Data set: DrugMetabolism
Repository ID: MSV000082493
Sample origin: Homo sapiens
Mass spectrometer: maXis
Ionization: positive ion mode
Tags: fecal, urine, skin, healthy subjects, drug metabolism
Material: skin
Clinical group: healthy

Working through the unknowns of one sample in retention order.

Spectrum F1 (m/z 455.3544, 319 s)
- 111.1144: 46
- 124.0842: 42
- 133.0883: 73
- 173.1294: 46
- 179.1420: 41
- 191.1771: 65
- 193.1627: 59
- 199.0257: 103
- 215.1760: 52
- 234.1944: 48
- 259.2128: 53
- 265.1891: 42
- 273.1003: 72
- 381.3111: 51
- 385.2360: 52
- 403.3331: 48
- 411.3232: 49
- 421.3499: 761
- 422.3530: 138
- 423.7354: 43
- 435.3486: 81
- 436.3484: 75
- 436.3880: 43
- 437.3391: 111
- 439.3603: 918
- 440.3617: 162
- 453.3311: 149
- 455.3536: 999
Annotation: Composition C30H47O3+; not identified further. This scan alone may not settle the call.

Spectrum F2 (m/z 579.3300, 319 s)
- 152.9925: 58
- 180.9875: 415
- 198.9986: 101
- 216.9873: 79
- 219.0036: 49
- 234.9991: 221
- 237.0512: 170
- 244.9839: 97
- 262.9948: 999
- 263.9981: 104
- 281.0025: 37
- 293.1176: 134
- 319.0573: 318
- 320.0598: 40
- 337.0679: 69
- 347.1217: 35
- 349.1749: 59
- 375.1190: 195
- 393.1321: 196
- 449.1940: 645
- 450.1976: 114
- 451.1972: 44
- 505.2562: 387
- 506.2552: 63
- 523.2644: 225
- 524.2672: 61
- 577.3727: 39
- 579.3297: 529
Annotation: Ion formula probably C28H52O10P+.
Annotated peaks: 579.3297 C28H52O10P+ (precursor); 523.2644 C24H44O10P+ loss of C4H8; 505.2562 C24H42O9P+ loss of C4H10O; 449.1940 C20H34O9P+; 393.1321 C16H26O9P+; 349.1749 C16H30O6P+; 337.0679 C12H18O9P+; 293.1176 C19H17O3+; 244.9839 C8H6O7P+; 219.0036 C7H8O6P+; 216.9873 C7H6O6P+; 198.9986 C4H8O7P+; 180.9875 C4H6O6P+; 152.9925 C3H6O5P+

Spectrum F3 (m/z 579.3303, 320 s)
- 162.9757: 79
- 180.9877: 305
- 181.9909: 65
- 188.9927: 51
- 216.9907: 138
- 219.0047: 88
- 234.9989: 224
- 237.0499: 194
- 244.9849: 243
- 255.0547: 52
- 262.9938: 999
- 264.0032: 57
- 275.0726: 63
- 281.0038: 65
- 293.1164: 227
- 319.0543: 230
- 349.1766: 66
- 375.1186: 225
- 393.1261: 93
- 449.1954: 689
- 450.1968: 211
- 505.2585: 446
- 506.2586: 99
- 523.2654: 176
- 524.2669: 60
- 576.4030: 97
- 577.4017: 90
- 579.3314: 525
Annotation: Ion formula probably C28H52O10P+.
Annotated peaks: 579.3314 C28H52O10P+ (precursor); 523.2654 C24H44O10P+ loss of C4H8; 505.2585 C24H42O9P+ loss of C4H10O; 449.1954 C20H34O9P+; 393.1261 C16H26O9P+; 349.1766 C16H30O6P+; 244.9849 C8H6O7P+; 237.0499 C8H14O6P+; 234.9989 C7H8O7P+; 216.9907 C7H6O6P+; 188.9927 C6H6O5P+; 180.9877 C4H6O6P+

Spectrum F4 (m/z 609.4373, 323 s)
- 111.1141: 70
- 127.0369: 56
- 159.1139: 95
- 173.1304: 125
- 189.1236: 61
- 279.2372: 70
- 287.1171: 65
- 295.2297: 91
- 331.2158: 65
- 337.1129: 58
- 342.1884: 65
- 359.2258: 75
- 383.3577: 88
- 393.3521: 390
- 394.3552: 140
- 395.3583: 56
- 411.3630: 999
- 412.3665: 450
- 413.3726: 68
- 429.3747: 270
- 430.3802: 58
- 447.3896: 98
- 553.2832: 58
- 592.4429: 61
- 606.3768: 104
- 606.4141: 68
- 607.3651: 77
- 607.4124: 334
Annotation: Ion formula probably C35H61O8+.
Annotated peaks: 429.3747 C29H49O2+; 411.3630 C29H47O+; 173.1304 C13H17+; 127.0369 C6H7O3+

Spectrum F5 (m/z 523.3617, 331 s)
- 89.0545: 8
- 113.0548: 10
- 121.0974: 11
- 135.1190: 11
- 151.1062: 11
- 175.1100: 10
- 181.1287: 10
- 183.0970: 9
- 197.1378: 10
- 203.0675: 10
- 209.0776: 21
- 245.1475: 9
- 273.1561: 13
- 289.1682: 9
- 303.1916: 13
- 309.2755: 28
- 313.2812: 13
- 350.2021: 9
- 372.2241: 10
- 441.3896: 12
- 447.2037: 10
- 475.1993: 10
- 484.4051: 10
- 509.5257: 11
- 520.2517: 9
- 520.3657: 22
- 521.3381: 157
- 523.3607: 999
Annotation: Ion formula probably C28H52NaO7+. This scan alone may not settle the call.

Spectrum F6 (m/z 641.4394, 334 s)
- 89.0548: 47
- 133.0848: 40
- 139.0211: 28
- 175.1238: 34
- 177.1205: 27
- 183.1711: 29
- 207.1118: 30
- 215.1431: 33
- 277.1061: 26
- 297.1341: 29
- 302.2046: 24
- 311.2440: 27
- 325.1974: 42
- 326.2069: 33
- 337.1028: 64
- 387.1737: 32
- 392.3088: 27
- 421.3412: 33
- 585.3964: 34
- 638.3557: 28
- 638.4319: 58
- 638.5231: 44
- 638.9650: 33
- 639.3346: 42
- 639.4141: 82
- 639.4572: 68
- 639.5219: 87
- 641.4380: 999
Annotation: Ion formula probably C32H65O12+. The call may need more than this one scan.

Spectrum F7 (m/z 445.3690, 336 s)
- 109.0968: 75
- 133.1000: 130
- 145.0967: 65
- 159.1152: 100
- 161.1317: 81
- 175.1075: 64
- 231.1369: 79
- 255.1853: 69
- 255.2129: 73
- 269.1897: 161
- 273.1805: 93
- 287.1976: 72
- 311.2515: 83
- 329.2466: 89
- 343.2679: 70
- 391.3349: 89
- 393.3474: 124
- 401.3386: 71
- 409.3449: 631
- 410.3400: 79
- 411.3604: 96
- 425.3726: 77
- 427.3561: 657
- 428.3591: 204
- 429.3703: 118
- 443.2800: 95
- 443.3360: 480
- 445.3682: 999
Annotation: Ion formula probably C29H49O3+.
Annotated peaks: 445.3682 C29H49O3+ (precursor); 427.3561 C29H47O2+ loss of H2O; 409.3449 C29H45O+ loss of 2 H2O; 401.3386 C27H45O2+ loss of C2H4O; 391.3349 C29H43+ loss of 3 H2O; 329.2466 C22H33O2+; 287.1976 C19H27O2+; 231.1369 C15H19O2+; 161.1317 C12H17+; 159.1152 C12H15+; 133.1000 C10H13+

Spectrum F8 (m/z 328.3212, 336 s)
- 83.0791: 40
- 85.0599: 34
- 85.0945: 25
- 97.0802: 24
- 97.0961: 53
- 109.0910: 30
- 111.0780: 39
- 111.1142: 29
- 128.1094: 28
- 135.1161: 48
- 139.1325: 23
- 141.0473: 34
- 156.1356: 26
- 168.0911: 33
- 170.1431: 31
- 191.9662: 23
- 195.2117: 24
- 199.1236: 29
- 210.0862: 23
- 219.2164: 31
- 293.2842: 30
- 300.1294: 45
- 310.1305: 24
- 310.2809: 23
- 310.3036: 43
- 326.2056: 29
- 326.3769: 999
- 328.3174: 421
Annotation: Ion formula probably C20H42NO2+. Much of the strong signal is not assigned to this ion.

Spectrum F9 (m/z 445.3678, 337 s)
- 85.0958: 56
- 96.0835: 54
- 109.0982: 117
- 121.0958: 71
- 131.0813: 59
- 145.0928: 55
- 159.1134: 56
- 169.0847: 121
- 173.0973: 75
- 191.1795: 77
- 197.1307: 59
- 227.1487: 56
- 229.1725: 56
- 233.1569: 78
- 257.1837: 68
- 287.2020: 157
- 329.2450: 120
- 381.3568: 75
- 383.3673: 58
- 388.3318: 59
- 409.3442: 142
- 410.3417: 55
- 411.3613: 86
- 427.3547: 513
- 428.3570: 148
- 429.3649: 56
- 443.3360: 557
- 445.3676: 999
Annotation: Ion formula probably C29H49O3+.

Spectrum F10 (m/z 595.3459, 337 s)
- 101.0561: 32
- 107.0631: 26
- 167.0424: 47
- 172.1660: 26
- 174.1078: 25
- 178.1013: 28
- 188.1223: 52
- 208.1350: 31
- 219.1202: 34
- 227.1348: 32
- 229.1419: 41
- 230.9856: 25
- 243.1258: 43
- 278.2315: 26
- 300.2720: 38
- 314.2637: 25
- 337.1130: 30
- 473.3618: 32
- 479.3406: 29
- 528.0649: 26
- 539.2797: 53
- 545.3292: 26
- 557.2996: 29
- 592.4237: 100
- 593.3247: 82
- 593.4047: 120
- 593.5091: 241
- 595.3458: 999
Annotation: Ion formula probably C30H52NaO10+. This ion alone may not settle the call.

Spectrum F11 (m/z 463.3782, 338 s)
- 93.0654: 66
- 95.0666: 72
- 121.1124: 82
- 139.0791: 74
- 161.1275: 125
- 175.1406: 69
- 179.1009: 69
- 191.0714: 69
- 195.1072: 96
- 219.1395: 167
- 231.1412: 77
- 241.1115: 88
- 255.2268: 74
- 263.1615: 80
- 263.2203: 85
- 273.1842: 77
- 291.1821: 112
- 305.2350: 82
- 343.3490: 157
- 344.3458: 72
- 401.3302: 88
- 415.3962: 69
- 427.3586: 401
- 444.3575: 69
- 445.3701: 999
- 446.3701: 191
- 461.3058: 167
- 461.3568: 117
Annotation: Ion formula probably C29H51O4+.
Annotated peaks: 445.3701 C29H49O3+ loss of H2O; 427.3586 C29H47O2+ loss of 2 H2O; 263.2203 C14H31O4+; 263.1615 C16H23O3+; 191.0714 C11H11O3+

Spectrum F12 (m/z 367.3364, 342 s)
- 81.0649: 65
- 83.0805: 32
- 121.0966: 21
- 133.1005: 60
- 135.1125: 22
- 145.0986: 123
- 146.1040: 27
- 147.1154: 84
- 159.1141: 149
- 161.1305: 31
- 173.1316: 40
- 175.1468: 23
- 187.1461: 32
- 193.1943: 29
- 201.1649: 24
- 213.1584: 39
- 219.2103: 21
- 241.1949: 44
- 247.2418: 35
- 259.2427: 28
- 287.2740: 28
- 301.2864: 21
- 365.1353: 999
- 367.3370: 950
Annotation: Ion formula probably C27H43+. This scan alone may not settle the call. Much of the strong signal is not assigned to this ion.

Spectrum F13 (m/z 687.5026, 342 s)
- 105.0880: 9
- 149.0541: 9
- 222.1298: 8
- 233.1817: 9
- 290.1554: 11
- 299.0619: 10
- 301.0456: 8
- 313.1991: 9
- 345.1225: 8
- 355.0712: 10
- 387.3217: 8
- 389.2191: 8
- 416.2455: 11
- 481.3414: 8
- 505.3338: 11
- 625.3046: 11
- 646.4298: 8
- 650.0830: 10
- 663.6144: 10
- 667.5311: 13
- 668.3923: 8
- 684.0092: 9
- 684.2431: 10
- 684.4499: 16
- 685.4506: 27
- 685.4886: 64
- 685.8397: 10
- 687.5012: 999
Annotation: Ion formula probably C36H72NaO10+. This ion alone may not settle the call.

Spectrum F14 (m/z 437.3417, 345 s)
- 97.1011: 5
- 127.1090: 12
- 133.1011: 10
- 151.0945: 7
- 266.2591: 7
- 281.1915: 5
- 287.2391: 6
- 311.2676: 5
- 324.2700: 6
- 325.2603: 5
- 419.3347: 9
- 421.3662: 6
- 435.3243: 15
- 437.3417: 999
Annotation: Ion formula probably C30H45O2+. This scan alone may not settle the call.

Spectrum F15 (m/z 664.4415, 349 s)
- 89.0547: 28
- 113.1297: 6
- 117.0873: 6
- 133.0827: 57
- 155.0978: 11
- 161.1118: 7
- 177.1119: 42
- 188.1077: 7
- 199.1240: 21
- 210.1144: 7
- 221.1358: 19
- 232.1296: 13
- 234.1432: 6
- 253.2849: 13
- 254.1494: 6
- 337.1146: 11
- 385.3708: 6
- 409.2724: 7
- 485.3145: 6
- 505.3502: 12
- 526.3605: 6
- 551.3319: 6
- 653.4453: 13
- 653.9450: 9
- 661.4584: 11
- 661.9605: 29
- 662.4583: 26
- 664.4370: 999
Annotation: Ion formula probably C30H66NO14+. The call may need more than this one scan.

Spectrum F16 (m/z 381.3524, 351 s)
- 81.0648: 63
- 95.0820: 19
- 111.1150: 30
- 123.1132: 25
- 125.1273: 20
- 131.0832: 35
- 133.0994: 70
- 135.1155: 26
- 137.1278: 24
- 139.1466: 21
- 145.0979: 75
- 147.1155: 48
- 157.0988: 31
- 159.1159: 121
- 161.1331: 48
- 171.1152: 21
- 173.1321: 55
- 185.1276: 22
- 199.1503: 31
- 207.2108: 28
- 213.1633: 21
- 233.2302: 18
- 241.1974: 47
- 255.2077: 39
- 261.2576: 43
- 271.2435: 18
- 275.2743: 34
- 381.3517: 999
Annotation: Fragments with one fitting formula: 173.1321 C13H17+, 139.1466 C10H19+, 111.1150 C8H15+. No formula scored well. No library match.

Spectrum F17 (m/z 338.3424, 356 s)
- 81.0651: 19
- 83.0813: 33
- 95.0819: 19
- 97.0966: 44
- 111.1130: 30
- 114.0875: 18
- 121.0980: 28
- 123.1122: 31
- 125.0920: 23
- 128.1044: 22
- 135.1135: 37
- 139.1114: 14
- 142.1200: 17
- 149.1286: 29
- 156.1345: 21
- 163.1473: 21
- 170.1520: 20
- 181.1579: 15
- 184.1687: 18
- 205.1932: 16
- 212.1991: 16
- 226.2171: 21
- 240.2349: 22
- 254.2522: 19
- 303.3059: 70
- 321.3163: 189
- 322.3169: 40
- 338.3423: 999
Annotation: Likely the lipid FA 22:1 amide (C22H43NO, [M+H]+).

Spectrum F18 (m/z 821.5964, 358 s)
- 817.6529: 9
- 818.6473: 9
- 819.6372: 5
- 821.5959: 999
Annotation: Ion formula probably C42H86NaO13+. This ion alone may not settle the call.

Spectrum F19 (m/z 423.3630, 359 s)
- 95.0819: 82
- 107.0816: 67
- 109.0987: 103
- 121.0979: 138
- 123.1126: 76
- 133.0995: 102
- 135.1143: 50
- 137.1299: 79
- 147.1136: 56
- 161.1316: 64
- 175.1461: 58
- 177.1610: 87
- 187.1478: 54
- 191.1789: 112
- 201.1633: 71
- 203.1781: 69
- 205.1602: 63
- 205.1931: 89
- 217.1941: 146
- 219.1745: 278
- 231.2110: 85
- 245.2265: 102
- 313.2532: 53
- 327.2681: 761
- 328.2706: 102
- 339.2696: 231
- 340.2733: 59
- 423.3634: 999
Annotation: C30H47O+; most likely C30H46O as [M+H]+. No structure assigned.
Annotated peaks: 423.3634 C30H47O+ (precursor); 339.2696 C24H35O+ loss of C6H12; 327.2681 C23H35O+ loss of C7H12; 313.2532 C22H33O+; 245.2265 C18H29+; 231.2110 C17H27+; 219.1745 C15H23O+; 217.1941 C16H25+; 205.1931 C15H25+; 203.1781 C15H23+; 201.1633 C15H21+; 191.1789 C14H23+; 187.1478 C14H19+; 175.1461 C13H19+; 161.1316 C12H17+; 133.0995 C10H13+
